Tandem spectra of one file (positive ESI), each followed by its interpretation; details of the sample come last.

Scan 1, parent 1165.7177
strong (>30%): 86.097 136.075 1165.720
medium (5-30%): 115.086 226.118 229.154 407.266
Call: Small ions: 136.075 C8H10NO+, 115.086 C5H11N2O+, 86.097 C5H12N+. RT 8.2 min.

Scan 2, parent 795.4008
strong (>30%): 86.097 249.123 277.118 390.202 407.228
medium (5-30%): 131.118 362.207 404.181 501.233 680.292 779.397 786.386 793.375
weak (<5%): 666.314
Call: Small ions: 131.118 C6H15N2O+, 86.097 C5H12N+. RT 9.5 min.

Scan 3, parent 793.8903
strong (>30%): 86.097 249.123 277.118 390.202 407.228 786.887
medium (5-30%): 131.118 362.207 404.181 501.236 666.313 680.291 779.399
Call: Small ions: 131.118 C6H15N2O+, 86.097 C5H12N+. RT 9.5 min.

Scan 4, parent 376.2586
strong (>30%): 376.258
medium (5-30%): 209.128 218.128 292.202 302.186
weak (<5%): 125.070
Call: [M+H]+ of C21H33N3O3; best candidate, uncertain: CC(C)(C)C(=O)Nc1cc(NC(=O)C(C)(C)C)cc(NC(=O)C(C)(C)C)c1. Estimated probability 0.68. RT 10.3 min.
Structure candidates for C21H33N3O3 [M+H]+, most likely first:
- 0.68 CC(C)(C)C(=O)Nc1cc(NC(=O)C(C)(C)C)cc(NC(=O)C(C)(C)C)c1
- 0.06 N-[3,5-bis(2-methylbutanoylamino)phenyl]-2-methylbutanamide, CCC(C)C(=O)Nc1cc(NC(=O)C(C)CC)cc(NC(=O)C(C)CC)c1
- 0.03 N-[3,5-bis(3-methylbutanoylamino)phenyl]-3-methylbutanamide, CC(C)CC(=O)Nc1cc(NC(=O)CC(C)C)cc(NC(=O)CC(C)C)c1
- 0.23 not listed
Peaks:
- m/z 376.258 precursor
- m/z 302.186 C17H24N3O2+ loss of C4H10O
- m/z 292.202 C16H26N3O2+ loss of C5H8O
- m/z 218.128 C12H16N3O+
- m/z 209.128 C11H17N2O2+
- m/z 125.070 C6H9N2O+

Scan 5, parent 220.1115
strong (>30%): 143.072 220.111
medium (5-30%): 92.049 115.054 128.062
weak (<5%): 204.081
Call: Likely N-phenyl-2H-naphthalen-1-imine, C1=Cc2ccccc2C(=Nc2ccccc2)C1 (C16H13N, [M+H]+). Class: Naphthalenes. Estimated probability 0.72. RT 12.9 min.
Structure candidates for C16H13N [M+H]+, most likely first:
- 0.72 N-phenyl-2H-naphthalen-1-imine, C1=Cc2ccccc2C(=Nc2ccccc2)C1
- 0.06 N-phenyl-1H-naphthalen-2-imine, C1=Cc2ccccc2CC1=Nc1ccccc1
- 0.22 not listed
Peaks:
- m/z 220.111 precursor
- m/z 204.081 C15H10N+ loss of CH4
- m/z 143.072 C10H9N+•
- m/z 128.062 C10H8+•
- m/z 115.054 C9H7+
- m/z 92.049 C6H6N+

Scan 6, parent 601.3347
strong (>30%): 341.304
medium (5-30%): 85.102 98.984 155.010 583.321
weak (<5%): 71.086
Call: Likely the lipid LPI 18:0 (C27H53O12P, [M+H]+). Estimated probability 0.85. RT 12.9 min.
Peaks:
- m/z 341.304 C21H41O3+
- m/z 155.010 C3H8O5P+
- m/z 98.984 H4O4P+
- m/z 85.102 C6H13+
- m/z 71.086 C5H11+

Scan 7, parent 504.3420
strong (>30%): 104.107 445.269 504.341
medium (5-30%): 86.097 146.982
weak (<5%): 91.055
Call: A weak lead: LPC O-16:0, C24H52NO6P, [M+Na]+. Estimated probability 0.58. RT 13.0 min.
Peaks:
- m/z 504.341 precursor
- m/z 445.269 C21H43NaO6P+ loss of C3H9N
- m/z 146.982 C2H5NaO4P+
- m/z 104.107 C5H14NO+
- m/z 91.055 C7H7+
- m/z 86.097 C5H12N+

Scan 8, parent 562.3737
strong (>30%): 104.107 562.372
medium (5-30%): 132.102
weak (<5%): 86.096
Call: [M+H]+ of C32H51NO7; a weak lead is LDGCC 22:6, CCC=CCC=CCC=CCC=CCC=CCC=CCCC(=O)OCC(O)COC(OCC[N+](C)(C)C)C(=O)[O-] or something close to it. Class: Glycerolipids. Estimated probability 0.67. RT 13.2 min.
Structure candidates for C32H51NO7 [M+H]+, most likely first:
- 0.67 LDGCC 22:6, CCC=CCC=CCC=CCC=CCC=CCC=CCCC(=O)OCC(O)COC(OCC[N+](C)(C)C)C(=O)[O-]
- 0.03 CCC=CCC=CCC=CCC=CCC=CCC=CCCC(=O)OC(CO)COC(OCC[N+](C)(C)C)C(=O)[O-] (in silico)
- 0.30 not listed
Peaks:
- m/z 562.372 precursor
- m/z 132.102 C6H14NO2+
- m/z 104.107 C5H14NO+
- m/z 86.096 C5H12N+

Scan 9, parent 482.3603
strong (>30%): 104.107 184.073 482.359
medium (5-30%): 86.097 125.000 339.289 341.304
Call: Likely the lipid LPC O-16:0 (C24H52NO6P, [M+H]+). Estimated probability 0.73. RT 13.6 min.
Peaks:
- m/z 482.359 precursor
- m/z 341.304 C21H41O3+
- m/z 339.289 C21H39O3+
- m/z 125.000 C2H6O4P+
- m/z 104.107 C5H14NO+
- m/z 86.097 C5H12N+

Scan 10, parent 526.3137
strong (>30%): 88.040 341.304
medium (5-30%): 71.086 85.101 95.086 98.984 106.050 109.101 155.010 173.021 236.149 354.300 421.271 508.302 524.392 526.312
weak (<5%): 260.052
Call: A weak lead: LPS 18:0, C24H48NO9P, [M+H]+. Estimated probability 0.67. RT 13.7 min.
Peaks:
- m/z 526.312 precursor
- m/z 508.302 C24H47NO8P+ loss of H2O
- m/z 421.271 C21H42O6P+
- m/z 354.300 C21H40NO3+
- m/z 341.304 C21H41O3+
- m/z 260.052 C6H15NO8P+
- m/z 236.149 C10H22NO5+
- m/z 173.021 C3H10O6P+
- m/z 155.010 C3H8O5P+
- m/z 109.101 C8H13+
- m/z 106.050 C3H8NO3+
- m/z 98.984 H4O4P+
- m/z 95.086 C7H11+
- m/z 88.040 C3H6NO2+
- m/z 85.101 C6H13+
- m/z 71.086 C5H11+

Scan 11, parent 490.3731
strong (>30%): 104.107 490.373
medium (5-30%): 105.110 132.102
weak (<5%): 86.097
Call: Likely LDGCC 16:0, CCCCCCCCCCCCCCCC(=O)OCC(O)COC(OCC[N+](C)(C)C)C(=O)[O-] or a close isomer (C26H51NO7, [M+H]+). Estimated probability 0.84. RT 14.0 min.
Structure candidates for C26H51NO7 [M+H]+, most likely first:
- 0.84 LDGCC 16:0, CCCCCCCCCCCCCCCC(=O)OCC(O)COC(OCC[N+](C)(C)C)C(=O)[O-]
- 0.16 not listed
Peaks:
- m/z 490.373 precursor
- m/z 132.102 C6H14NO2+
- m/z 104.107 C5H14NO+
- m/z 86.097 C5H12N+

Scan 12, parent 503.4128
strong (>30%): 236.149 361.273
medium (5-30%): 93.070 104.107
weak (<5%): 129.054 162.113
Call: Small ions: 104.107 C5H14NO+, 93.070 C7H9+. RT 15.0 min.

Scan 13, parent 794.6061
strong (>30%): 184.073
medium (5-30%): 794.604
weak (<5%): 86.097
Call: Likely formula C46H84NO7P ([M+H]+, ion C46H85NO7P+). Estimated probability 0.79. RT 15.3 min.
Peaks:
- m/z 794.604 precursor
- m/z 86.097 C5H12N+

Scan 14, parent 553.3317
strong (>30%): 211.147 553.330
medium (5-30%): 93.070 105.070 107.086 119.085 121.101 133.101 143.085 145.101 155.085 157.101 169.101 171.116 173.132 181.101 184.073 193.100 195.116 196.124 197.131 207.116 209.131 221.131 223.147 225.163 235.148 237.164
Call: Small ions: 173.132 C13H17+, 171.116 C13H15+, 169.101 C13H13+, 157.101 C12H13+, 155.085 C12H11+, 145.101 C11H13+, 143.085 C11H11+, 133.101 C10H13+, 121.101 C9H13+, 119.085 C9H11+, 107.086 C8H11+, 105.070 C8H9+, 93.070 C7H9+. RT 15.4 min.

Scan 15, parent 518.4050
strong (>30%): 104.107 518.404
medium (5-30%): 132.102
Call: [M+H]+ of C28H55NO7; a weak lead is LDGCC 18:0, CCCCCCCCCCCCCCCCCC(=O)OCC(O)COC(OCC[N+](C)(C)C)C(=O)[O-] or something close to it. Estimated probability 0.61. RT 15.8 min.
Structure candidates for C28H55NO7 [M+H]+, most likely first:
- 0.61 LDGCC 18:0, CCCCCCCCCCCCCCCCCC(=O)OCC(O)COC(OCC[N+](C)(C)C)C(=O)[O-]
- 0.39 not listed
Peaks:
- m/z 518.404 precursor
- m/z 132.102 C6H14NO2+
- m/z 104.107 C5H14NO+

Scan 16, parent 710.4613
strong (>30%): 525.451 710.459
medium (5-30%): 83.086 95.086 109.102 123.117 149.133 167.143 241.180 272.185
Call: A weak lead: PS 29:0;O, C35H68NO11P, [M+H]+. Estimated probability 0.64. RT 16.0 min.
Peaks:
- m/z 710.459 precursor
- m/z 525.451 C32H61O5+
- m/z 272.185 C14H26NO4+
- m/z 241.180 C14H25O3+
- m/z 167.143 C11H19O+
- m/z 149.133 C11H17+
- m/z 123.117 C9H15+
- m/z 109.102 C8H13+
- m/z 95.086 C7H11+
- m/z 83.086 C6H11+

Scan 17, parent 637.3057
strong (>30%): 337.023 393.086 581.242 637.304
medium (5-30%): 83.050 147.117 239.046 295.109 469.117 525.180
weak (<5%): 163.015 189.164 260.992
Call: [M+H]+ of C33H50O8P2; best candidate, uncertain: CC(C)(C)c1ccc(OP2(=O)OCC3(CO2)COP(=O)(Oc2ccc(C(C)(C)C)cc2C(C)(C)C)OC3)c(C(C)(C)C)c1. Estimated probability 0.63. RT 16.5 min.
Structure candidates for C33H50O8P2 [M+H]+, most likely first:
- 0.63 CC(C)(C)c1ccc(OP2(=O)OCC3(CO2)COP(=O)(Oc2ccc(C(C)(C)C)cc2C(C)(C)C)OC3)c(C(C)(C)C)c1
- 0.37 not listed
Peaks:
- m/z 637.304 precursor
- m/z 581.242 C29H43O8P2+ loss of C4H8
- m/z 525.180 C25H35O8P2+
- m/z 469.117 C21H27O8P2+
- m/z 393.086 C15H23O8P2+
- m/z 337.023 C11H15O8P2+
- m/z 295.109 C15H20O4P+
- m/z 260.992 C5H11O8P2+
- m/z 239.046 C11H12O4P+
- m/z 189.164 C14H21+
- m/z 163.015 C5H8O4P+
- m/z 147.117 C11H15+
- m/z 83.050 C5H7O+

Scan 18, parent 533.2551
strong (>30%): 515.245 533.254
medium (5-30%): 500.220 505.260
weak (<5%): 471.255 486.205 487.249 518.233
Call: Likely formula C33H32N4O3 ([M+H]+, ion C33H33N4O3+). Class: Tetrapyrroles and derivatives. Estimated probability 0.80. RT 16.9 min.
Peaks:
- m/z 533.254 precursor
- m/z 515.245 C33H31N4O2+ loss of H2O
- m/z 505.260 C32H33N4O2+ loss of CO
- m/z 500.220 C32H28N4O2+•
- m/z 487.249 C32H31N4O+ loss of CH2O2
- m/z 471.255 C32H31N4+ loss of CH2O3

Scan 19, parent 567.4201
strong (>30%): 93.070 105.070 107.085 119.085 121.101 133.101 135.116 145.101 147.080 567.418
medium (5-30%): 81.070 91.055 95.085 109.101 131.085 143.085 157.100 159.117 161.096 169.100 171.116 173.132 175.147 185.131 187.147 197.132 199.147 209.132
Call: Best ion formula, uncertain: C40H55O2+. Class: Prenol lipids. Estimated probability 0.70. RT 17.0 min.
Structure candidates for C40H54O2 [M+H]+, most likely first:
- 0.21 Eschscholtzxanthin, CC(C=CC=CC(C)=CC=CC(C)=CC=C1C(C)=CC(O)CC1(C)C)=CC=CC(C)=CC=C1C(C)=CC(O)CC1(C)C
- 0.03 CC(C=CC=C(C)C=CC1C(C)=CC=CC1(C)C)=CC=CC=C(C)C=CC=C(C)C(=O)CC1=C(C)CC(O)CC1(C)C (in silico)
- 0.76 not listed
Peaks:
- m/z 567.418 precursor
- m/z 209.132 C16H17+
- m/z 199.147 C15H19+
- m/z 197.132 C15H17+
- m/z 187.147 C14H19+
- m/z 175.147 C13H19+
- m/z 173.132 C13H17+
- m/z 171.116 C13H15+
- m/z 169.100 C13H13+
- m/z 161.096 C11H13O+
- m/z 159.117 C12H15+
- m/z 157.100 C12H13+
- m/z 147.080 C10H11O+
- m/z 145.101 C11H13+
- m/z 143.085 C11H11+
- m/z 135.116 C10H15+
- m/z 133.101 C10H13+
- m/z 131.085 C10H11+
- m/z 121.101 C9H13+
- m/z 119.085 C9H11+
- m/z 109.101 C8H13+
- m/z 107.085 C8H11+
- m/z 105.070 C8H9+
- m/z 95.085 C7H11+
- m/z 93.070 C7H9+
- m/z 91.055 C7H7+
- m/z 81.070 C6H9+

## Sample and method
Organism: Orbicella faveolata
MS platform: impact II
Preparation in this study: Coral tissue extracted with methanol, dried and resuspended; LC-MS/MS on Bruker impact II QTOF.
Sample metadata: time: Summer; material: coral tissue extract
Data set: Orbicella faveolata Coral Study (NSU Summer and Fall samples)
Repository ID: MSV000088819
